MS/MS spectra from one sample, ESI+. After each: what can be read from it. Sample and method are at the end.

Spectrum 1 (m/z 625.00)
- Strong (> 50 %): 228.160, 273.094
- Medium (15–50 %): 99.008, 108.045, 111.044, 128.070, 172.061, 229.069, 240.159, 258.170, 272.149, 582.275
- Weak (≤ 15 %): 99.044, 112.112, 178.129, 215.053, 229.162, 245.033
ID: Reads as inorganic or metal-containing ion. A better scan would help confirm this. RT = 161 s

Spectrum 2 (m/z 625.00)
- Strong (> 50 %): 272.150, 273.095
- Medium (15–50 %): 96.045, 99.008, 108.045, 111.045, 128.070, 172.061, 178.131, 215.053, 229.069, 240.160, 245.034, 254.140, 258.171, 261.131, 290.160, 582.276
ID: Reads as inorganic or metal-containing ion. A better scan would help confirm this. RT = 163 s

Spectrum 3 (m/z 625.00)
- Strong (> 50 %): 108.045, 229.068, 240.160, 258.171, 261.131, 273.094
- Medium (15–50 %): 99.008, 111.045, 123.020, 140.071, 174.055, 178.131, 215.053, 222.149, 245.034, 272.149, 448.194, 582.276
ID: Reads as inorganic or metal-containing ion. A better scan would help confirm this. RT = 165 s

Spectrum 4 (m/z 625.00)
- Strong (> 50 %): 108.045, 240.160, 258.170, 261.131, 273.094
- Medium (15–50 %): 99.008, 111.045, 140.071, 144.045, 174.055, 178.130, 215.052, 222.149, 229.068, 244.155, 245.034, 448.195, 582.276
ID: Reads as inorganic or metal-containing ion. A better scan would help confirm this. RT = 165 s

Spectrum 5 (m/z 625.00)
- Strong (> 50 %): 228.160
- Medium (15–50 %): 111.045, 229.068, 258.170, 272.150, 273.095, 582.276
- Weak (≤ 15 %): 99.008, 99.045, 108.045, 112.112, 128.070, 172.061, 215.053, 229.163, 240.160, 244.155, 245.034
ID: Reads as inorganic or metal-containing ion. A better scan would help confirm this. RT = 161 s

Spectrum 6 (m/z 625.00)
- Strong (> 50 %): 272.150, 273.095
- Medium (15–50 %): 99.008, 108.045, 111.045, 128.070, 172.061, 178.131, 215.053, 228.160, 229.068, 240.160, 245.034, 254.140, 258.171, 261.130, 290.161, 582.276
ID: Reads as inorganic or metal-containing ion. A better scan would help confirm this. RT = 163 s

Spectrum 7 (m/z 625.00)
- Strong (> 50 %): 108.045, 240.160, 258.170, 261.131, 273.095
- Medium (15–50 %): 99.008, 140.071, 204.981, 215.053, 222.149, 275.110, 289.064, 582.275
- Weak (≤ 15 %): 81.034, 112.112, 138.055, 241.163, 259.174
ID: Reads as inorganic or metal-containing ion. A better scan would help confirm this. RT = 167 s

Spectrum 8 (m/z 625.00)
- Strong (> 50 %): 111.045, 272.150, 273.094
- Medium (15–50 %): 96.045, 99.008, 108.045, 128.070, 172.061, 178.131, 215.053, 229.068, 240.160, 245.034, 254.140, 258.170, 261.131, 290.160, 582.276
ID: Reads as inorganic or metal-containing ion. A better scan would help confirm this. RT = 163 s

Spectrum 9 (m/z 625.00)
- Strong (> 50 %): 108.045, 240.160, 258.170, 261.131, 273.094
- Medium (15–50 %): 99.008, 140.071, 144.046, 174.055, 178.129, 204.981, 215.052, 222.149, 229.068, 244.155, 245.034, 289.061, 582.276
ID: Reads as inorganic or metal-containing ion. A better scan would help confirm this. RT = 166 s

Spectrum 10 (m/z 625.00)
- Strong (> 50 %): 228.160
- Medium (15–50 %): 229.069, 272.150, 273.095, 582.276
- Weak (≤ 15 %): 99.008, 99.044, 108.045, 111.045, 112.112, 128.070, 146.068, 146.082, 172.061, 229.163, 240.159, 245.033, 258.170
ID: Reads as inorganic or metal-containing ion. A better scan would help confirm this. RT = 161 s

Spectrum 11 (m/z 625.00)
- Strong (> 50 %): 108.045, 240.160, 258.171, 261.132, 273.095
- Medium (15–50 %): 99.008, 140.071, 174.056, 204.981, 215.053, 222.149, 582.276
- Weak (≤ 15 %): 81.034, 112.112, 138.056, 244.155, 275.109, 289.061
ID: Reads as inorganic or metal-containing ion. A better scan would help confirm this. RT = 166 s

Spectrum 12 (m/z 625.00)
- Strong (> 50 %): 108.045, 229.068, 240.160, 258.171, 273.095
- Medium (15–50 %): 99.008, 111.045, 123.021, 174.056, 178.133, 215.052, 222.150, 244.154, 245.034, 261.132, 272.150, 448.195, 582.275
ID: Reads as inorganic or metal-containing ion. A better scan would help confirm this. RT = 165 s

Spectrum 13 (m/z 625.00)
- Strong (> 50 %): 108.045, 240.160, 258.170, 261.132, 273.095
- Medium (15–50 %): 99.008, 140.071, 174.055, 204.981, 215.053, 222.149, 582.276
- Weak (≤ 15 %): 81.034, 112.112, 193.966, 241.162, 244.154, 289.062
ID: Reads as inorganic or metal-containing ion. A better scan would help confirm this. RT = 166 s

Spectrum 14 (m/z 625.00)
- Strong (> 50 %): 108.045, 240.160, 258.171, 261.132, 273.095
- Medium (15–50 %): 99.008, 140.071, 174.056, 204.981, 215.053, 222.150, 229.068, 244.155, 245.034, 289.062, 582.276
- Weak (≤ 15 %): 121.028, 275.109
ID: Reads as inorganic or metal-containing ion. A better scan would help confirm this. RT = 166 s

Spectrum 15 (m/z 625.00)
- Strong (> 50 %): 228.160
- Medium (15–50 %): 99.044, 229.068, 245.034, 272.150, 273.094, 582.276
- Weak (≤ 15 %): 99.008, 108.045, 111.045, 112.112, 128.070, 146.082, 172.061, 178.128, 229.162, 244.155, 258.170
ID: Reads as inorganic or metal-containing ion. A better scan would help confirm this. RT = 160 s

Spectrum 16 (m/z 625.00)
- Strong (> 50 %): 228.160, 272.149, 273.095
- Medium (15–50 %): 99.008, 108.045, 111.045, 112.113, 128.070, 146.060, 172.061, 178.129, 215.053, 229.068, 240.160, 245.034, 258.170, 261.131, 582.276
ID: Reads as inorganic or metal-containing ion. A better scan would help confirm this. RT = 162 s

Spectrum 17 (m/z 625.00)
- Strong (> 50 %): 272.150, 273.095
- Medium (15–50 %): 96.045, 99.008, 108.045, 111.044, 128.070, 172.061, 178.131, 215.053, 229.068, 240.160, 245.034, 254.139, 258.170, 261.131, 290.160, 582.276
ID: Reads as inorganic or metal-containing ion. A better scan would help confirm this. RT = 163 s

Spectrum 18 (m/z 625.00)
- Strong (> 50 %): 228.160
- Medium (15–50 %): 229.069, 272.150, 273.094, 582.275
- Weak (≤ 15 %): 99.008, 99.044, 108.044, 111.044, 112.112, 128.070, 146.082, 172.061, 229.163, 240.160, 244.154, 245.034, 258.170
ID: Reads as inorganic or metal-containing ion. A better scan would help confirm this. RT = 161 s

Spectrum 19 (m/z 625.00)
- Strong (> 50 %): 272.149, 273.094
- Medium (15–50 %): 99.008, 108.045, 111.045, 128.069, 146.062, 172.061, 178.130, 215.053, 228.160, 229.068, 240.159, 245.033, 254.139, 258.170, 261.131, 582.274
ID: Reads as inorganic or metal-containing ion. A better scan would help confirm this. RT = 162 s

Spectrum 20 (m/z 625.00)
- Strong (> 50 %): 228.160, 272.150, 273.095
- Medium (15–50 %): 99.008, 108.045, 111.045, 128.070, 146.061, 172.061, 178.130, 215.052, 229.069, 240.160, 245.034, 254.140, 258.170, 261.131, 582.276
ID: Reads as inorganic or metal-containing ion. A better scan would help confirm this. RT = 162 s

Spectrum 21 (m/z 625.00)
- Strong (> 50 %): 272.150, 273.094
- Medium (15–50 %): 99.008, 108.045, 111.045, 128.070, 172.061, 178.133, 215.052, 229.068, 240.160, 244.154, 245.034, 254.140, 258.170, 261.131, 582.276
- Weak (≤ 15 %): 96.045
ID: Reads as inorganic or metal-containing ion. A better scan would help confirm this. RT = 164 s

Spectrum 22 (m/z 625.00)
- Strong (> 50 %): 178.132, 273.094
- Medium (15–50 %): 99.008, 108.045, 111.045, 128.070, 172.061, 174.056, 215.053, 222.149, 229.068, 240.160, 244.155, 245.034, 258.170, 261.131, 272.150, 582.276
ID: Reads as inorganic or metal-containing ion. A better scan would help confirm this. RT = 164 s

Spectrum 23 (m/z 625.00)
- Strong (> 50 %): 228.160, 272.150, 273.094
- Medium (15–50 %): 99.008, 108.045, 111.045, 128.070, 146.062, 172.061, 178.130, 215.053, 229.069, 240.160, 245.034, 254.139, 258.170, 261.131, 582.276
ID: Reads as inorganic or metal-containing ion. A better scan would help confirm this. RT = 162 s

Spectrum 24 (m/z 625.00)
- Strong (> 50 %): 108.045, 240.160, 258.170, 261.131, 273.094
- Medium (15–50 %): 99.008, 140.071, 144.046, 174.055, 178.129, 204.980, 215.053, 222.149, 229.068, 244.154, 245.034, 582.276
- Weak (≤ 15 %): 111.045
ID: Reads as inorganic or metal-containing ion. A better scan would help confirm this. RT = 165 s

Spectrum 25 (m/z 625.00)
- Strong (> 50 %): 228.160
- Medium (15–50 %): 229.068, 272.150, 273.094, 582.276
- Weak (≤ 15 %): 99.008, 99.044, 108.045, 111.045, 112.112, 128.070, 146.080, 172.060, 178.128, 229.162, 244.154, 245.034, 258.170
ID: Reads as inorganic or metal-containing ion. A better scan would help confirm this. RT = 160 s

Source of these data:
Source given for the study: cover crops
Study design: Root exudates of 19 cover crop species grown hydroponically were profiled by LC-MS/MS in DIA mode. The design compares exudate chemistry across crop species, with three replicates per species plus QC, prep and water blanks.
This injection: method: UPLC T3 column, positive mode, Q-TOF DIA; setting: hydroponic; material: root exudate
Study: CoverCrop RootExudates LCMS/MS DIA
Repository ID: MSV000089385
